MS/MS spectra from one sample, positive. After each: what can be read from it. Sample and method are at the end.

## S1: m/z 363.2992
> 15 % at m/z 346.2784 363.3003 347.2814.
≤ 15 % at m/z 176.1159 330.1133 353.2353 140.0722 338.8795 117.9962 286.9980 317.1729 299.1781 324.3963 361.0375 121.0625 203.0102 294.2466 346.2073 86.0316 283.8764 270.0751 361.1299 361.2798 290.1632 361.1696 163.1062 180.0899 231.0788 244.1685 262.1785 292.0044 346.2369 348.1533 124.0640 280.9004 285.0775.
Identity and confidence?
Tentative composition C22H39N2O2+. A better scan would help confirm this. Much of the strong signal is not assigned to this ion. tR 261 s.

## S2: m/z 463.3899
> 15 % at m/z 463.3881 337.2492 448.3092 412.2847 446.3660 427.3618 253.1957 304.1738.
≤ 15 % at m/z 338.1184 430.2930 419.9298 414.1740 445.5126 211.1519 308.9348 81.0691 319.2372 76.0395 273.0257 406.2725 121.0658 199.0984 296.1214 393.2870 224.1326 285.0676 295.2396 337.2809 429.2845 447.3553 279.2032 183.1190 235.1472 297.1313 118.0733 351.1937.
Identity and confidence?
Tentative composition C28H51N2O3+. tR 225 s.

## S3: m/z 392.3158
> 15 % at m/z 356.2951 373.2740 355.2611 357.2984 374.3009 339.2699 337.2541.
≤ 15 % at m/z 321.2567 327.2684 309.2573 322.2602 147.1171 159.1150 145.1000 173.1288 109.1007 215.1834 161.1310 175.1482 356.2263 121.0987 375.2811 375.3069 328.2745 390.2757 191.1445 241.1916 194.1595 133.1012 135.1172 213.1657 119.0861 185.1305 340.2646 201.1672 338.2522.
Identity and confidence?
The ion is C24H42NO3+. Another ion of the same compound would help confirm this. tR 288 s.

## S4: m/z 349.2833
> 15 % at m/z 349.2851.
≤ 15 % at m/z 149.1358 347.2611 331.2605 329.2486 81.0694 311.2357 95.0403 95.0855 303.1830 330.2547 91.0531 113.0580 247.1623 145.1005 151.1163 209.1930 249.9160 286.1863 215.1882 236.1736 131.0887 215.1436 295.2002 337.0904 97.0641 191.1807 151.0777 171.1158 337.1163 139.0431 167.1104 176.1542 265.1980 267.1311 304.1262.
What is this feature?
Tentative composition C19H38N2NaO2+. Another ion of the same compound would help confirm this. tR 329 s.

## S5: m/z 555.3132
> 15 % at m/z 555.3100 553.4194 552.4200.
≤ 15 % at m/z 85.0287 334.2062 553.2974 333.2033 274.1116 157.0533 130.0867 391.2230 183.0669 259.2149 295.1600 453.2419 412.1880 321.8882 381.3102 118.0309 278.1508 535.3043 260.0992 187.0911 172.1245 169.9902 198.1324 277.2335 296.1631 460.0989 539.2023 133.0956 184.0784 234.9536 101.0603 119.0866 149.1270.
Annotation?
Mass differences fit HF to 535.3043. Small ions: 119.0866 C9H11+, 101.0603 C5H9O2+, 85.0287 C4H5O2+. No formula scored well. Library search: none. tR 289 s.

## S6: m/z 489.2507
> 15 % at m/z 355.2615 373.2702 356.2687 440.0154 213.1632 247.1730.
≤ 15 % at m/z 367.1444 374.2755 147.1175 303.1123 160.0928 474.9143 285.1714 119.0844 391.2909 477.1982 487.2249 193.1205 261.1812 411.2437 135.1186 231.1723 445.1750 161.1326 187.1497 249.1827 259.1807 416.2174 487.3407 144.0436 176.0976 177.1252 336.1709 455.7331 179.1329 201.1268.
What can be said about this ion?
Likely formula C24H40O8S ([M+H]+, ion C24H41O8S+). Much of the strong signal is not assigned to this ion. tR 222 s.

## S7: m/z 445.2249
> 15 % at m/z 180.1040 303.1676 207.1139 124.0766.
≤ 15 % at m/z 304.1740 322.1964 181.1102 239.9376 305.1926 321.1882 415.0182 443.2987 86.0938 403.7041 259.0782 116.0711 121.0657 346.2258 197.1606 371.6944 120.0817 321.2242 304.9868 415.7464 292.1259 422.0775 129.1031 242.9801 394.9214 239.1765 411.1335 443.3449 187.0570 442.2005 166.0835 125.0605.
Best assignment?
Small ions: 129.1031 C6H13N2O+, 125.0605 C7H9O2+, 124.0766 C7H10NO+, 121.0657 C8H9O+, 120.0817 C8H10N+, 116.0711 C5H10NO2+. No formula scored well. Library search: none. tR 174 s.

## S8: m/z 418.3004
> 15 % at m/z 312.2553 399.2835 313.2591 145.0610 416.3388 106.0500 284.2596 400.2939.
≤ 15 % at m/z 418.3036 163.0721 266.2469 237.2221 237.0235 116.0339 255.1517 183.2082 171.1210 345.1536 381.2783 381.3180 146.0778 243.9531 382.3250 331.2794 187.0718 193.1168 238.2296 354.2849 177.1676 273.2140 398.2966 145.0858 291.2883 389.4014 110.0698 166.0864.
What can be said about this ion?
Small ions: 116.0339 C4H6NO3+, 106.0500 C3H8NO3+. No formula scored well. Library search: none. tR 338 s.

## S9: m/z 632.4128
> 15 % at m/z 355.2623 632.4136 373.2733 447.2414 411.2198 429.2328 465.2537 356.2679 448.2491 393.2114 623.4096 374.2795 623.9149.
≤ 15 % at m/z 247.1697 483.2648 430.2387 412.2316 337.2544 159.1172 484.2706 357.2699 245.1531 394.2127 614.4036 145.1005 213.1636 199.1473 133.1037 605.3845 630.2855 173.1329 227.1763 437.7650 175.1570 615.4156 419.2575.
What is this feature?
Small ions: 173.1329 C13H17+, 159.1172 C12H15+. No formula scored well. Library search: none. tR 251 s.

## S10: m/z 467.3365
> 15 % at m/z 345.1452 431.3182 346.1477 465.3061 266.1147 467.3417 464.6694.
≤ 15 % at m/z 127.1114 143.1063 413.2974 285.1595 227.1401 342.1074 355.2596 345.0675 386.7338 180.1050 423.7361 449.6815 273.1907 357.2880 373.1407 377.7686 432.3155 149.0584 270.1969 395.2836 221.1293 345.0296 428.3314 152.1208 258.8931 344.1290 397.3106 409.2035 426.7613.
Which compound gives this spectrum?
Tentative composition C27H47O6+. Much of the strong signal is not assigned to this ion. tR 223 s.

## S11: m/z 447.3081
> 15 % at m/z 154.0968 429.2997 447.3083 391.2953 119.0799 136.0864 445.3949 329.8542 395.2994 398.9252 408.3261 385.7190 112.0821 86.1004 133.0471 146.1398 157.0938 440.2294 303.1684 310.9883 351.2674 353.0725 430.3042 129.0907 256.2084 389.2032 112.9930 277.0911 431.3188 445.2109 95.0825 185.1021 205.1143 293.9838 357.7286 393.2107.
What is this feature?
Tentative composition C27H43O5+. A better scan would help confirm this. Much of the strong signal is not assigned to this ion. tR 259 s.

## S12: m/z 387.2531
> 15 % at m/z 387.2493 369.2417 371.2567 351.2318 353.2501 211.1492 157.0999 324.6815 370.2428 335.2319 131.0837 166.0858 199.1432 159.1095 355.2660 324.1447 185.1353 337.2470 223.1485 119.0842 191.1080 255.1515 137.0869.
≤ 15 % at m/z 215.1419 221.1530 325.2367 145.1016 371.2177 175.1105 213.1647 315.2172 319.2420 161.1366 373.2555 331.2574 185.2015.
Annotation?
Mass differences fit H2O to 369.2417, 2 H2O to 351.2318. Small ions: 145.1016 C11H13+. No formula scored well. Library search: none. tR 219 s.

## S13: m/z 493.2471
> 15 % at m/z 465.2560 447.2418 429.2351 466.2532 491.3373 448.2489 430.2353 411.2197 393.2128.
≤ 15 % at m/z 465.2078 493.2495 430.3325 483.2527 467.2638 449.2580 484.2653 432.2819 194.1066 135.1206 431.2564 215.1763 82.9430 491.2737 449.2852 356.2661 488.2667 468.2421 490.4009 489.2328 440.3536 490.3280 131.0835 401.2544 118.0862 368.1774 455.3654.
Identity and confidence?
Mass differences fit CO2 to 449.2580, CH2O2 to 447.2418. Small ions: 118.0862 C5H12NO2+. Candidate ion formulas, none certain: C32H33N2O3+ (score 0.15, explains 55%). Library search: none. tR 242 s.

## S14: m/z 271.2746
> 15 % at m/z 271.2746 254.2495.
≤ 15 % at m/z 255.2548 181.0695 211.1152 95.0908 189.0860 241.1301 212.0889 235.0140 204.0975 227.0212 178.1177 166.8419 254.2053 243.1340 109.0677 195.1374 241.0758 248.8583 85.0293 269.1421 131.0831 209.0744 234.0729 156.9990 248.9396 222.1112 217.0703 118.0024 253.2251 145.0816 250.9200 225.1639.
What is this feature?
Tentative composition C16H35N2O+. tR 270 s.

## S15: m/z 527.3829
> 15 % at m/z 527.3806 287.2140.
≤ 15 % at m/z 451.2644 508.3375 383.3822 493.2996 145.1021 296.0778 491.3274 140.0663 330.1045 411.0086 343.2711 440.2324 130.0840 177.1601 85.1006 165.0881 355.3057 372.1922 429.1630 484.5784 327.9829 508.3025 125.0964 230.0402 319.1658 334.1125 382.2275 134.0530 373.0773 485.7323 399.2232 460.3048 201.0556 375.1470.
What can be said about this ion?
Tentative composition C30H52N2NaO4+. Another ion of the same compound would help confirm this. tR 286 s.

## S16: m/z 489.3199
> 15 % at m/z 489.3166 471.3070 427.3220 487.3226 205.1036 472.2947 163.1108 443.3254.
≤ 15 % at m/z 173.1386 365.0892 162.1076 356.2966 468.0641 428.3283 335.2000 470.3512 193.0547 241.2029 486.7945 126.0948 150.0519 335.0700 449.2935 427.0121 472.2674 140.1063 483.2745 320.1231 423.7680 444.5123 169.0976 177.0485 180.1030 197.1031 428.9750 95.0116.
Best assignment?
Mass differences fit NH3 to 472.2947, H2O to 471.3070. Small ions: 173.1386 C7H17N4O+. No formula scored well. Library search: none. tR 290 s.

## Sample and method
Sample origin: Homo sapiens
Mass spectrometer: impact
Study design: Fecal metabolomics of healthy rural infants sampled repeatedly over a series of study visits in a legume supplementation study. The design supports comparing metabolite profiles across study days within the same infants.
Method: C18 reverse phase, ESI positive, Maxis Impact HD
Time: day 24
Extract: ethanol-water (9:1)
Material: feces
Clinical group: healthy
Title: Malawi Legume Study
